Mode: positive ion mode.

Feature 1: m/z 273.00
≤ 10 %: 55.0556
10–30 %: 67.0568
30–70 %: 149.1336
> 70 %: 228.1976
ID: Likely inorganic or metal-containing ion. A better scan would help confirm this. Elutes at 18.0 min.

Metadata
Sample origin: Mus musculus
Instrument: ABI Sciex 5600 TripleTOF
Sample: treatment: none (chow diet); genotype: Ahr heterozygous (Ahr+/-); material: serum; chromatography: Reversed phase; ACQUITY UPLC BEH C18 (100 x 2.1mm,1.7um)
Study: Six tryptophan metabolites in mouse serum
